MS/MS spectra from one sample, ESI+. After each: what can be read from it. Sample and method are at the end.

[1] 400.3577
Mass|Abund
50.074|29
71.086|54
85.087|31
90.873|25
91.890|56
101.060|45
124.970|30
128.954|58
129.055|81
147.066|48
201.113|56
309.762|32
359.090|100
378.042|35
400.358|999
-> By mass alone: 147.066 C6H11O4+, 129.055 C6H9O3+, 101.060 C5H9O2+, 71.086 C5H11+. Eluted at 3.9 min.

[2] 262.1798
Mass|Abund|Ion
52.946|47|
80.948|245|
81.070|53|C6H9+
86.097|999|C5H12N+
90.977|321|
107.049|54|C7H7O+
109.065|70|C7H9O+
111.044|51|C6H7O2+
113.849|61|
169.086|84|
262.180|792|precursor
-> Likely formula C16H23NO2 ([M+H]+, ion C16H24NO2+). Confidence 0.84. Eluted at 4.0 min.
Ranked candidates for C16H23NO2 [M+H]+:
  0.20 O=C(CCCCc1ccc(O)cc1)N1CCCCC1 (in silico)
  0.80 none of these

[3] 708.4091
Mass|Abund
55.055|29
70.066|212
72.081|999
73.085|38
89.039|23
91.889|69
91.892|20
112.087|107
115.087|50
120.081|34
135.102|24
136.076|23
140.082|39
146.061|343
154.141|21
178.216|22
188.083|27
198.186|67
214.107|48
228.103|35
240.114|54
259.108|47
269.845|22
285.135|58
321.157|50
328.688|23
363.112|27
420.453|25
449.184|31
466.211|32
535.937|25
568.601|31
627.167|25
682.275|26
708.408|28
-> By mass alone: 115.087 C5H11N2O+, 112.087 C5H10N3+, 72.081 C4H10N+, 70.066 C4H8N+. Eluted at 4.1 min.

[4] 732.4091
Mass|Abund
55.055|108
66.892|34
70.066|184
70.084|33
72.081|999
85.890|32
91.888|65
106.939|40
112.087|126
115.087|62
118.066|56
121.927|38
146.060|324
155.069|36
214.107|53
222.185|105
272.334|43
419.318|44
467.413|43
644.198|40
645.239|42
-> By mass alone: 118.066 C8H8N+, 115.087 C5H11N2O+, 112.087 C5H10N3+, 72.081 C4H10N+, 70.066 C4H8N+, 55.055 C4H7+. Eluted at 4.2 min.

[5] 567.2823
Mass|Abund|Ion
57.071|60|C4H9+
91.054|17|
118.065|129|C8H8N+
119.073|25|
120.081|140|C8H10N+
127.112|138|C8H15O+
128.115|17|
132.081|19|
136.076|56|C8H10NO+
146.061|999|C9H8NO+
147.064|86|
156.139|60|C9H18NO+
165.055|20|
175.087|71|C10H11N2O+
182.082|64|C9H12NO3+
184.134|235|C10H18NO2+
185.137|35|
193.098|37|
203.082|611|C11H11N2O2+
204.085|45|
219.077|25|
223.075|20|
236.107|83|C16H14NO+
237.111|26|
239.103|38|
247.076|16|
264.102|30|
265.086|76|C17H13O3+
280.938|17|
282.113|76|C17H16NO3+
283.116|17|
293.129|33|
327.134|37|
329.186|70|C19H25N2O3+
384.156|30|
386.208|27|
-> Tentative composition C30H39N4O7+. Confidence 0.54. Eluted at 4.3 min.

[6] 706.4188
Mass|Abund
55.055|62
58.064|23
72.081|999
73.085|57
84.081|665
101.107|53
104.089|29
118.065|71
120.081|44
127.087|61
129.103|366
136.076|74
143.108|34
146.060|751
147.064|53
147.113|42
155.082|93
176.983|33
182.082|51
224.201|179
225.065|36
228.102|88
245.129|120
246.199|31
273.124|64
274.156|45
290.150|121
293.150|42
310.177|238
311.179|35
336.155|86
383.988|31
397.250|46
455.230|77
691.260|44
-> By mass alone: 155.082 C7H11N2O2+, 136.076 C8H10NO+, 129.103 C6H13N2O+, 127.087 C6H11N2O+, 118.065 C8H8N+, 101.107 C5H13N2+, 84.081 C5H10N+, 72.081 C4H10N+, 55.055 C4H7+. Eluted at 4.3 min.

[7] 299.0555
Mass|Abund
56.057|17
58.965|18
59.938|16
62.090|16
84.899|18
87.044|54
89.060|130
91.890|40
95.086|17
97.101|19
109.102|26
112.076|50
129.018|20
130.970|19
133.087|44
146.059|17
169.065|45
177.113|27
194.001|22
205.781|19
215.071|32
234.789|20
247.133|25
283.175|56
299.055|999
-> By mass alone: 133.087 C6H13O3+, 112.076 C6H10NO+, 97.101 C7H13+, 95.086 C7H11+, 89.060 C4H9O2+, 87.044 C4H7O2+. Eluted at 4.3 min.

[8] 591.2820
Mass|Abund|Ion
67.055|21|
98.060|37|
110.060|29|
118.065|150|C8H8N+
119.073|22|
120.081|150|C8H10N+
121.102|28|
133.102|42|C10H13+
136.076|75|C8H10NO+
146.060|999|C9H8NO+
147.064|95|
151.112|22|
163.112|21|
165.055|38|
175.087|88|C10H11N2O+
177.103|28|
180.102|49|C10H14NO2+
180.139|282|C11H18NO+
181.142|38|
182.082|74|C9H12NO3+
193.098|34|
203.082|608|C11H11N2O2+
204.085|82|
208.134|171|C12H18NO2+
209.137|24|
223.075|23|
236.107|105|C16H14NO+
264.103|23|
265.087|55|C17H13O3+
282.112|80|C17H16NO3+
293.129|37|
327.134|56|C18H19N2O4+
327.207|25|
339.135|21|
353.186|34|
384.156|42|C20H22N3O5+
-> Tentative composition C32H39N4O7+. Confidence 0.54. Eluted at 4.4 min.

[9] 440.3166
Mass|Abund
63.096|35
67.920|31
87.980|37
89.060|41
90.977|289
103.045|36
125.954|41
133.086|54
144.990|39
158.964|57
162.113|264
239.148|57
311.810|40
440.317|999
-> Tentative composition C28H42NO3+. Eluted at 4.6 min.

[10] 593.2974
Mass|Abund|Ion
84.045|41|C4H6NO+
98.060|33|
118.065|148|C8H8N+
120.081|171|C8H10N+
121.084|19|
132.081|25|
135.117|47|C10H15+
136.076|55|C8H10NO+
146.060|999|C9H8NO+
147.064|89|
147.117|29|
165.055|26|
175.087|80|C10H11N2O+
177.103|21|
180.102|123|C10H14NO2+
182.082|66|C9H12NO3+
182.154|289|C11H20NO+
183.158|25|
193.098|38|
203.082|619|C11H11N2O2+
204.085|75|
210.149|187|C12H20NO2+
211.152|34|
219.077|28|
223.075|27|
236.107|101|C16H14NO+
239.103|31|
265.086|71|C17H13O3+
282.113|83|C17H16NO3+
293.129|48|C18H17N2O2+
303.171|56|C17H23N2O3+
327.134|50|C18H19N2O4+
329.223|21|
339.135|26|
355.202|47|C21H27N2O3+
384.157|42|C20H22N3O5+
-> Tentative composition C32H41N4O7+. Confidence 0.87. Eluted at 4.6 min.

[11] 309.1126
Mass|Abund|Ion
52.012|38|
56.017|36|
74.920|42|
81.070|57|C6H9+
82.022|37|
90.977|52|
106.951|55|
115.094|51|
131.050|81|C9H7O+
140.115|48|
147.044|999|C9H7O2+
148.048|66|
190.939|46|
209.117|96|
225.080|66|
225.091|528|C15H13O2+ (loss of C4H4O2)
226.095|110|
237.112|110|
279.293|45|
309.113|190|precursor
-> Likely formula C19H16O4 ([M+H]+, ion C19H17O4+). Likely class: Coumarins and derivatives. A better scan would help confirm this. Confidence 0.93. Eluted at 4.6 min.

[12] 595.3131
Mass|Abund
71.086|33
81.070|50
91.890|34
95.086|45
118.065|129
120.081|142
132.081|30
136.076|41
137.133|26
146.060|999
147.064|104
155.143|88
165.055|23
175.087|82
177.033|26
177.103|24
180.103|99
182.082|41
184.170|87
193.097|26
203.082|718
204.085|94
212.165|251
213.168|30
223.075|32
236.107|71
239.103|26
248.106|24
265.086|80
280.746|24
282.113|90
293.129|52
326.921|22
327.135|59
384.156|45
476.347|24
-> By mass alone: 155.143 C10H19O+, 120.081 C8H10N+, 118.065 C8H8N+. Ranked ion formulas (unconfirmed): C32H43N4O7+, score 0.19. Eluted at 4.7 min.

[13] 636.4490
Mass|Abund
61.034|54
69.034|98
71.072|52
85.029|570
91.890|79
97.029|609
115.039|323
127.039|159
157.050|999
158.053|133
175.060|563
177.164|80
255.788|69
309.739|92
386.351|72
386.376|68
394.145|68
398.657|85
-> By mass alone: 157.050 C7H9O4+, 127.039 C6H7O3+, 115.039 C5H7O3+, 97.029 C5H5O2+, 85.029 C4H5O2+, 69.034 C4H5O+. Eluted at 5.6 min.

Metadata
Species: Homo sapiens
MS platform: Q Exactive
Preparation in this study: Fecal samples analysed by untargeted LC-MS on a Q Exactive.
Material: feces
Clinical group: inflammatory bowel disease
Dataset: IBD Stool Samples Metabolomics
MassIVE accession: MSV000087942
